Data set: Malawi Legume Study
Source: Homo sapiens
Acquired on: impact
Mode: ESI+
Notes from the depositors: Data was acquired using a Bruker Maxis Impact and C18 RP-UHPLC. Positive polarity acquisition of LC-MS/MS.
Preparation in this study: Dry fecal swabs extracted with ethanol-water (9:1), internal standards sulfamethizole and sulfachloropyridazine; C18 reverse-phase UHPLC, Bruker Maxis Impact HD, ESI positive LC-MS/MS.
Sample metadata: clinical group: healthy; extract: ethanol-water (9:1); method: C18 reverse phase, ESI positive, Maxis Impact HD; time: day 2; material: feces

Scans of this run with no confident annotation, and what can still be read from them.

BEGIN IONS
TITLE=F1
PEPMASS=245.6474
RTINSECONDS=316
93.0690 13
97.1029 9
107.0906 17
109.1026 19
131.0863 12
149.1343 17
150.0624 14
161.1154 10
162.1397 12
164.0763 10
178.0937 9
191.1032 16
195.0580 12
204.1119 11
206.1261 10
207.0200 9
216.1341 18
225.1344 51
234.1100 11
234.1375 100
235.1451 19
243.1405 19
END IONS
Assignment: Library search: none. No formula scored well.

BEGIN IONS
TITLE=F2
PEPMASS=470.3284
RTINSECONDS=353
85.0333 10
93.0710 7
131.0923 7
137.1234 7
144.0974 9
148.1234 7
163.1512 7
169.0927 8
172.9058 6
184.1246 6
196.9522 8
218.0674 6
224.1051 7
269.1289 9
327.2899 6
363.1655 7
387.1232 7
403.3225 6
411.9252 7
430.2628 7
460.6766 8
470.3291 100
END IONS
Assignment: Best ion formula, uncertain: C29H44NO4+. A better scan would help confirm this.

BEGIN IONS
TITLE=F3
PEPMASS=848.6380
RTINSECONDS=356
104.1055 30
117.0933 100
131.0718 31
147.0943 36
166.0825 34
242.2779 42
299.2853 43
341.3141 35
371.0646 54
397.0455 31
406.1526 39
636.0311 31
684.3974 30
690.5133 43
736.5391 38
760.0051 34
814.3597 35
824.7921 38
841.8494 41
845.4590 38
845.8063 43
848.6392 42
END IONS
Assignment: Best ion formula, uncertain: C42H90NO15+. This ion alone may not settle the call. Some main peaks are unassigned, so the spectrum may be mixed.

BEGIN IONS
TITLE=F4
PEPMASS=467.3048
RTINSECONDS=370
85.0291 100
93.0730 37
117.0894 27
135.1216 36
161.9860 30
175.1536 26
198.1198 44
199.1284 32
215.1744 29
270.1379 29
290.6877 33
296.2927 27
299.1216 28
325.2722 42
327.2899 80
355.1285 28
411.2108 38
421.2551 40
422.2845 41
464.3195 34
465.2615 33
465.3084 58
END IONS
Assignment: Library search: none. No formula scored well. Precursor loses CH3NO to 422.2845. Fragments with one fitting formula: 85.0291 C4H5O2+.

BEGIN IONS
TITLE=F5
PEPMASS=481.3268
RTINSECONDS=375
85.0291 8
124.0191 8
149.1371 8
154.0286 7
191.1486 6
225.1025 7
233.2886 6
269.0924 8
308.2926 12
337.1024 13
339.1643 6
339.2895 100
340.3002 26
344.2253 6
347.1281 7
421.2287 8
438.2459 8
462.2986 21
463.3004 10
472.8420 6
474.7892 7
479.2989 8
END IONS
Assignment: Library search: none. Ranked ion formulas (unconfirmed): C26H45N2O6+ 0.12. Fragments with one fitting formula: 85.0291 C4H5O2+.

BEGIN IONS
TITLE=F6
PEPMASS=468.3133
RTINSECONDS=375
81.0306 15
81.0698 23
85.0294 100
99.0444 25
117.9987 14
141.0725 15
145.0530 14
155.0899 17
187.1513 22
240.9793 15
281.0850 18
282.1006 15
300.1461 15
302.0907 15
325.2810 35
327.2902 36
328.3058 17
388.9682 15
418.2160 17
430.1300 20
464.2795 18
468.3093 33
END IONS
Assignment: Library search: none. Ranked ion formulas (unconfirmed): C26H46NO4S+ 0.20. Fragments with one fitting formula: 85.0294 C4H5O2+, 81.0698 C6H9+.

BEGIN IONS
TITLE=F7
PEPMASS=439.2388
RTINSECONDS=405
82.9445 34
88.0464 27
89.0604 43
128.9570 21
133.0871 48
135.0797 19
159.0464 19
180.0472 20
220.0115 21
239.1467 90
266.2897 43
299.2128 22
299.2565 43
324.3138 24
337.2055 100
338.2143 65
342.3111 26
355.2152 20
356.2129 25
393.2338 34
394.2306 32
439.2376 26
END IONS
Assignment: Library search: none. No formula scored well. Precursor loses CH2O2 to 393.2338. Fragments with one fitting formula: 89.0604 C4H9O2+. Possible markers: 89.0604 (polyethylene glycol unit).

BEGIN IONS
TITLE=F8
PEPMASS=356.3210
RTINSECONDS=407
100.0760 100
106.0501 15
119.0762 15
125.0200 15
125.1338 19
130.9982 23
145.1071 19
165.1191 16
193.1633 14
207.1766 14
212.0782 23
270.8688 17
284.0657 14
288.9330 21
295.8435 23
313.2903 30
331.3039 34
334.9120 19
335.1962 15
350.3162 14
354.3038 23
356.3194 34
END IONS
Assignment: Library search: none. No formula scored well. Fragments with one fitting formula: 125.1338 C9H17+, 106.0501 C3H8NO3+.
